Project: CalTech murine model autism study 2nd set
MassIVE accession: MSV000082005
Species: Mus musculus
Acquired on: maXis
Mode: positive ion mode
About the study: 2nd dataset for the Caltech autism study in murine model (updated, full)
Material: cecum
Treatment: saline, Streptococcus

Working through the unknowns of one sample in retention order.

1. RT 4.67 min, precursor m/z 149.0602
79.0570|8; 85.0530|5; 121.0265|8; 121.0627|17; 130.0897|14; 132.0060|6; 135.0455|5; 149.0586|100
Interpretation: Tentative composition C9H9O2+.

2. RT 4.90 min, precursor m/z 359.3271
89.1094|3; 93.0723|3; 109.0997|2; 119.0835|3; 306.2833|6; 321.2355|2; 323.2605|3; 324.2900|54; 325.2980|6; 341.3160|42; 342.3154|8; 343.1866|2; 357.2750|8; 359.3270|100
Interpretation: Tentative composition C20H43N2O3+.

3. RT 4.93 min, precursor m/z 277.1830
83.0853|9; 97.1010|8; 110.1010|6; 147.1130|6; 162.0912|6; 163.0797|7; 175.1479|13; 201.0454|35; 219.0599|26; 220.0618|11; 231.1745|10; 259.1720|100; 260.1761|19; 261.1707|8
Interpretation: Fragment formulas: 259.1720 C14H27O2S+, 175.1479 C13H19+, 83.0853 C6H11+. Tentative composition C14H29O3S+.

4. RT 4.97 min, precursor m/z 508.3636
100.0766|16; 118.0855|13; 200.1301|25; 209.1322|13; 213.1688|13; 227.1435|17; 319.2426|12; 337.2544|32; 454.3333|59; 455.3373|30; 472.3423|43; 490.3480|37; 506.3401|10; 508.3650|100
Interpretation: Ion C29H50NO6+, likely [M+H]+ of C29H49NO6; structure open. Likely class: Steroids and steroid derivatives.
Chance of each structure for C29H49NO6 [M+H]+: CC(C)OC(=O)CNC(=O)CCC(C)C1CCC2C3C(O)CC4CC(O)CCC4(C)C3CC(O)C12C: 0.18 | something else: 0.82

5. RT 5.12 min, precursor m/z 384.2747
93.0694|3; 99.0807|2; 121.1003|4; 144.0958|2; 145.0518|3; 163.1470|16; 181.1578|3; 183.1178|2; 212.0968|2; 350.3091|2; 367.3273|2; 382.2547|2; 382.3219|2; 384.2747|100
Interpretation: Main product ions: 183.1178 C14H15+, 181.1578 C12H21O+, 121.1003 C9H13+, 99.0807 C6H11O+, 93.0694 C7H9+. Tentative composition C21H38NO5+.

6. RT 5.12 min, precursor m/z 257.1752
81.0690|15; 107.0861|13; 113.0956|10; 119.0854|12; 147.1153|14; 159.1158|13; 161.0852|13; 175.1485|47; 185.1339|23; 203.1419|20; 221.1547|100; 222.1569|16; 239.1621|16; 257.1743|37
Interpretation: Fragments: 221.1547 C14H21O2+, 185.1339 C14H17+, 175.1485 C13H19+. Tentative composition C14H25O4+.

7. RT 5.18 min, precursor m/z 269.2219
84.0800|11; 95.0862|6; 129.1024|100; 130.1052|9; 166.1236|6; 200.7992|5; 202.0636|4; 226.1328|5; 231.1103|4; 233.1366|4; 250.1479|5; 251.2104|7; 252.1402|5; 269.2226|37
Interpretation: Assigned ions: 251.2104 C15H27N2O+, 166.1236 C10H16NO+, 129.1024 C6H13N2O+, 84.0800 C5H10N+. Tentative composition C15H29N2O2+. Likely class: Carboxylic acids and derivatives.

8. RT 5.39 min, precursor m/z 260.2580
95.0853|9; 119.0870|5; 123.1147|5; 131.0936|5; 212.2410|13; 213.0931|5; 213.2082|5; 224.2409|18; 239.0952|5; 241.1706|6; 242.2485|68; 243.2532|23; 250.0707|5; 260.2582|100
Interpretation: Ion C15H34NO2+, likely [M+H]+ of C15H33NO2; structure open.

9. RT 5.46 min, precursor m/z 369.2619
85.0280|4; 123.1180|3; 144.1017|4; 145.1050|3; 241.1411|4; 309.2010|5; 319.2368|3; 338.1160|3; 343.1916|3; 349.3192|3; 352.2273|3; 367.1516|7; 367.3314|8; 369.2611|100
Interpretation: Composition C19H38NaO5+; not identified further. Another ion of the same compound would help confirm this.

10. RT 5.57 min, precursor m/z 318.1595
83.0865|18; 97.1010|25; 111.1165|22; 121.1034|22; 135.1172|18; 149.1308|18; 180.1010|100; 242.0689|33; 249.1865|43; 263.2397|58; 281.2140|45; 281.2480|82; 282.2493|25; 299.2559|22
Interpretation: Low-mass fragments fit 135.1172 C10H15+, 111.1165 C8H15+, 97.1010 C7H13+, 83.0865 C6H11+.

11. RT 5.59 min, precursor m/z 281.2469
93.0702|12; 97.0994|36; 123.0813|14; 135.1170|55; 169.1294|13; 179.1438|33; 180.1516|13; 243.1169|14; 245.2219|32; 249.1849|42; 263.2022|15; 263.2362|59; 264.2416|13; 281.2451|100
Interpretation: Losses from the precursor: H2O to 263.2362. Low-mass fragments fit 135.1170 C10H15+, 123.0813 C8H11O+, 93.0702 C7H9+.

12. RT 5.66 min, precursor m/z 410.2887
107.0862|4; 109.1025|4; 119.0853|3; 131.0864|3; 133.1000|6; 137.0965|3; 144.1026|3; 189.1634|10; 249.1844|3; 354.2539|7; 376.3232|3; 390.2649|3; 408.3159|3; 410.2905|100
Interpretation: Tentative composition C23H40NO5+. This scan alone may not settle the call.

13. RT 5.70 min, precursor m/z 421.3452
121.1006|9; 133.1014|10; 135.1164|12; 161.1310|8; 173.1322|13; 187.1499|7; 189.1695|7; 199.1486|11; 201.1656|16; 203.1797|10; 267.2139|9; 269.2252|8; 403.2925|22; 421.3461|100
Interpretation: Tentative composition C30H45O+. Another ion of the same compound would help confirm this.

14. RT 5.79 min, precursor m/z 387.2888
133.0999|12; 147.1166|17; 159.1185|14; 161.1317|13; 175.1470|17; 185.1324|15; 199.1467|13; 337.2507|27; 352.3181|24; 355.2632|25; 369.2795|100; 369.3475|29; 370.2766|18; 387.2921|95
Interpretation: Composition C25H39O3+; not identified further. Likely class: Steroids and steroid derivatives. This scan alone may not settle the call.
Chance of each structure for C25H38O3 [M+H]+: COC(=O)CCC(C)C1CCC2C3=CCC4CC(=O)CCC4(C)C3CCC21C: 0.09 | COC(=O)CCC(C)C1CCC2C3CC(=O)C4CC=CCC4(C)C3CCC12C: 0.04 | COC(=O)CCC(C)C1CCC2C3C(=O)CC4CC=CCC4(C)C3CCC12C: 0.03 | something else: 0.84

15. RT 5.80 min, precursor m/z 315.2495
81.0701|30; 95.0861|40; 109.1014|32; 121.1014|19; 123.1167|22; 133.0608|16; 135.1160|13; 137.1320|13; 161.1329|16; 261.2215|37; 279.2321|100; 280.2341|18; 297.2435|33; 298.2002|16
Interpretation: Low-mass fragments fit 109.1014 C8H13+, 95.0861 C7H11+, 81.0701 C6H9+.

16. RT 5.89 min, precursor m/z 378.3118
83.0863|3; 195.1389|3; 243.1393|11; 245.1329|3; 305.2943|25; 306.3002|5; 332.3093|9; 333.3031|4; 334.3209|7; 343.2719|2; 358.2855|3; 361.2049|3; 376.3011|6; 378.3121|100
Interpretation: Ion C22H40N3O2+, likely [M+H]+ of C22H39N3O2; structure open. This scan alone may not settle the call.
Chance of each structure for C22H39N3O2 [M+H]+: CCCCCCCCCCCCCCCC1NC(C(=O)O)Cc2[nH]cnc21 (in silico): 0.17 | something else: 0.83

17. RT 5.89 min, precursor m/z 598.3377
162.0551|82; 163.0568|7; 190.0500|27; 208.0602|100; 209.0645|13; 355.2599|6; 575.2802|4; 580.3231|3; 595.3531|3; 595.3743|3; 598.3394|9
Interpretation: Tentative formulas, best first: C27H53NO11P+ 0.66. Top candidate: [M+H]+ of C27H52NO11P.

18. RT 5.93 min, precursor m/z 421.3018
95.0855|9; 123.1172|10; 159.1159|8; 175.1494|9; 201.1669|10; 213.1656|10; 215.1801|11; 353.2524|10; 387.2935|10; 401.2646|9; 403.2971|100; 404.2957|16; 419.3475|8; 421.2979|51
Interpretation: Low-mass fragments fit 123.1172 C9H15+, 95.0855 C7H11+.

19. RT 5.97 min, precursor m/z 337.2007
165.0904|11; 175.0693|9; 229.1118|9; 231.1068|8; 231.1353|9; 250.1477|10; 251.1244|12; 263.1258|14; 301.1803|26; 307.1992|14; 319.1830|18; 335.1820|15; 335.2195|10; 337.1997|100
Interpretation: Losses from the precursor: 2 H2O to 301.1803.

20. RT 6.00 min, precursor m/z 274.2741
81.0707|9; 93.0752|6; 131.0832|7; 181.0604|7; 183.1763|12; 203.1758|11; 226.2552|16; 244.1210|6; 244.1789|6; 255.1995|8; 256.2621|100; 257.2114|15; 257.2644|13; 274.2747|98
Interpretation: Fragments: 256.2621 C16H34NO+, 81.0707 C6H9+. Ion C16H36NO2+, likely [M+H]+ of C16H35NO2; structure open.

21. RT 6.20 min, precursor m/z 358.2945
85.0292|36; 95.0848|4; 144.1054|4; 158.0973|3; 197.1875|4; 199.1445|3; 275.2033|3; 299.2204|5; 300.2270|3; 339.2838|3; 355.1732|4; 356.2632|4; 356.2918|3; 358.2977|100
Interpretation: Assigned ions: 299.2204 C17H31O4+, 85.0292 C4H5O2+. Tentative composition C20H40NO4+. Likely class: Fatty Acyls.

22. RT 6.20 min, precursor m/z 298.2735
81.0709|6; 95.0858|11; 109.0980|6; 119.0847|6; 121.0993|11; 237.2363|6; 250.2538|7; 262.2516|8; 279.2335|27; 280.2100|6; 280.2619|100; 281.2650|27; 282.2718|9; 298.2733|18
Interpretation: Fragment formulas: 280.2619 C18H34NO+, 262.2516 C18H32N+, 250.2538 C17H32N+, 95.0858 C7H11+. Ion C18H36NO2+, likely [M+H]+ of C18H35NO2; structure open.

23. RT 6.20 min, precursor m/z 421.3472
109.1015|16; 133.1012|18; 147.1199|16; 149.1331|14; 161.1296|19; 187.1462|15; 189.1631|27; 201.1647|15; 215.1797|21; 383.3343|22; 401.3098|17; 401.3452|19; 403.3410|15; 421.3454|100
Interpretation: Main product ions: 383.3343 C27H43O+, 215.1797 C16H23+, 201.1647 C15H21+, 189.1631 C14H21+, 133.1012 C10H13+, 109.1015 C8H13+. Composition C30H45O+; not identified further.

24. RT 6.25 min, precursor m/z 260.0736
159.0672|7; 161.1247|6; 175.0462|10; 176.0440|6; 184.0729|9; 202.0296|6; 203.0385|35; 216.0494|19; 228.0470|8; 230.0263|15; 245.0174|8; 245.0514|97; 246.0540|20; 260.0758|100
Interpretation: Ion C14H14NO2S+, likely [M+H]+ of C14H13NO2S; structure open. This scan alone may not settle the call.

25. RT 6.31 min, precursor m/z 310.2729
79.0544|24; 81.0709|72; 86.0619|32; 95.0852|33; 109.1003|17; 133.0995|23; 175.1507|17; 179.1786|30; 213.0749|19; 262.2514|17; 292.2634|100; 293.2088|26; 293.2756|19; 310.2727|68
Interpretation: Tentative composition C19H36NO2+. Much of the strong signal is not assigned to this ion.

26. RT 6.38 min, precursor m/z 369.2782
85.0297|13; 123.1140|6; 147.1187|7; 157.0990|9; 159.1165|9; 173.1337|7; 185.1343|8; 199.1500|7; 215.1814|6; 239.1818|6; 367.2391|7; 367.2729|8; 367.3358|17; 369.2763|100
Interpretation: Peaks explained: 199.1500 C15H19+, 173.1337 C13H17+, 159.1165 C12H15+, 85.0297 C4H5O2+. Tentative composition C25H37O2+.

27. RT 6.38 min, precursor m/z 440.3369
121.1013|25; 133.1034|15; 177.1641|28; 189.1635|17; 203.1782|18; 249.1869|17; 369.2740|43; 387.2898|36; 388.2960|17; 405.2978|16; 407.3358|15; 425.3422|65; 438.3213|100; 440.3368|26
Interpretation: Tentative composition C25H46NO5+.

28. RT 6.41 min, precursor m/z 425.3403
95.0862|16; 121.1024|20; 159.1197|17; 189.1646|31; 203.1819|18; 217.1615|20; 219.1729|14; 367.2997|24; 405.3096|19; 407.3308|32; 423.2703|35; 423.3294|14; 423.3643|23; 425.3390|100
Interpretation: Tentative composition C29H45O2+.

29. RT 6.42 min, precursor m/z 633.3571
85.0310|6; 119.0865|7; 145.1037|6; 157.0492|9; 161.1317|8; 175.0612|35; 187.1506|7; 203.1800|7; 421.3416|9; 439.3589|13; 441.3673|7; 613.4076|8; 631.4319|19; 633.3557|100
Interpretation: Low-mass fragments fit 119.0865 C9H11+.
